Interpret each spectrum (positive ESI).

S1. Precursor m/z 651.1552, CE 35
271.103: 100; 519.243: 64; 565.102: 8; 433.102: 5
The ion is C29H31O17+. A better scan would help confirm this. RT 3839 s.
Peak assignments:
- 271.103 C9H19O9+

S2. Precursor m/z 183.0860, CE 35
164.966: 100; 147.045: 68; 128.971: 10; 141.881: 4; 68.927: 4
Best ion formula, uncertain: C6H15O6+. A better scan would help confirm this. Some main peaks are unassigned, so the spectrum may be mixed. RT 3772 s.

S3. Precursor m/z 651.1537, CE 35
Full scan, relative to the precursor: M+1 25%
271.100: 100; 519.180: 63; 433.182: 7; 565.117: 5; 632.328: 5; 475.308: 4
The ion is C29H31O17+. A better scan would help confirm this. RT 3438 s.

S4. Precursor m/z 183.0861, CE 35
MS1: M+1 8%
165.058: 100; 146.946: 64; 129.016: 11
Best ion formula, uncertain: C6H15O6+. A better scan would help confirm this. Some main peaks are unassigned, so the spectrum may be mixed. RT 3893 s.

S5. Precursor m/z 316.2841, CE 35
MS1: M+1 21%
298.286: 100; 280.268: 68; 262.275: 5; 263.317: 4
Best ion formula, uncertain: C18H38NO3+. Some main peaks are unassigned, so the spectrum may be mixed. RT 3880 s.

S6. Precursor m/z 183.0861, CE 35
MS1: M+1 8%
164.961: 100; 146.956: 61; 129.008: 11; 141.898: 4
Best ion formula, uncertain: C6H15O6+. Some main peaks are unassigned, so the spectrum may be mixed. RT 3586 s.

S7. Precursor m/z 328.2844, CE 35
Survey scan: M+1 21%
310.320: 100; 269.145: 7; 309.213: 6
Best ion formula, uncertain: C19H38NO3+. Some main peaks are unassigned, so the spectrum may be mixed. RT 4137 s.

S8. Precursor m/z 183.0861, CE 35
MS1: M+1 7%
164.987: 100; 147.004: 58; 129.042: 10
Best ion formula, uncertain: C6H15O6+. A better scan would help confirm this. Some main peaks are unassigned, so the spectrum may be mixed. RT 3995 s.

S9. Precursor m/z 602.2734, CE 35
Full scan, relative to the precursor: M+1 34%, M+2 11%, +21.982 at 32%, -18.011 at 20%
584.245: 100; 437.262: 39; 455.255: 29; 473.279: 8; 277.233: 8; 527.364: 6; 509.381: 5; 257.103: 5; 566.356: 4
Formula: undetermined. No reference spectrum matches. RT 3503 s.

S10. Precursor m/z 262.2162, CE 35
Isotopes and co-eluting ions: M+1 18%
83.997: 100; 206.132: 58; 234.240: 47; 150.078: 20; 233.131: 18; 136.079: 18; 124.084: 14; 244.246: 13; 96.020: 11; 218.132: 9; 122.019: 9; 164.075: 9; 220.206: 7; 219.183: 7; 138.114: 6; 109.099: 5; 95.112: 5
Best ion formula, uncertain: C17H28NO+. This ion alone may not settle the call. Some main peaks are unassigned, so the spectrum may be mixed. RT 3751 s.

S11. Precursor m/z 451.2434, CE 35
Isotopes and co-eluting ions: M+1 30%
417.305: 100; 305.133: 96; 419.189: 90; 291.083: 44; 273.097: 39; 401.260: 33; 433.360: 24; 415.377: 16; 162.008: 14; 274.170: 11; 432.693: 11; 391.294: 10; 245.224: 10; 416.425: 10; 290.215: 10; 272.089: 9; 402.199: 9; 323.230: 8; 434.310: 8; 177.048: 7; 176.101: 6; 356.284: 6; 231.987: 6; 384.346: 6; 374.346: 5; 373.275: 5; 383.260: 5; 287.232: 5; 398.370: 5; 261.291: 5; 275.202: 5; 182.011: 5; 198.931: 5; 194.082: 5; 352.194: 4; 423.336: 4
Best ion formula, uncertain: C23H35N2O7+. Some main peaks are unassigned, so the spectrum may be mixed. RT 3978 s.

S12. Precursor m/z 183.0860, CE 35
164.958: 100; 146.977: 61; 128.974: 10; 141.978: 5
Best ion formula, uncertain: C6H15O6+. A better scan would help confirm this. Some main peaks are unassigned, so the spectrum may be mixed. RT 3530 s.

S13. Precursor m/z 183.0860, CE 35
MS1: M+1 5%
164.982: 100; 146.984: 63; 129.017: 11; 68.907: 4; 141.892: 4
Best ion formula, uncertain: C6H15O6+. Some main peaks are unassigned, so the spectrum may be mixed. RT 4020 s.

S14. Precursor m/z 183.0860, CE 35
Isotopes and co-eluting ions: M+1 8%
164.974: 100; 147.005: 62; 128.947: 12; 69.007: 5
Best ion formula, uncertain: C6H15O6+. A better scan would help confirm this. Some main peaks are unassigned, so the spectrum may be mixed. RT 3958 s.

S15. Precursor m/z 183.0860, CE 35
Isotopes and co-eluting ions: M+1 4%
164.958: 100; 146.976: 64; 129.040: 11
Best ion formula, uncertain: C6H15O6+. A better scan would help confirm this. Some main peaks are unassigned, so the spectrum may be mixed. RT 4103 s.

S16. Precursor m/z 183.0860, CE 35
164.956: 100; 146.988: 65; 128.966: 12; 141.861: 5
Likely inorganic or metal-containing ion. A better scan would help confirm this. RT 3438 s.

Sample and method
Listed for the study as a whole: Petroselinum crispum, blank sample
Instrument: LTQ-FT (Thermo Fisher Scientific)
Sample metadata: treatment: cultivation shelf grown; tissue: root; organism: Petroselinum crispum
Project: LC-MS analysis of parsley
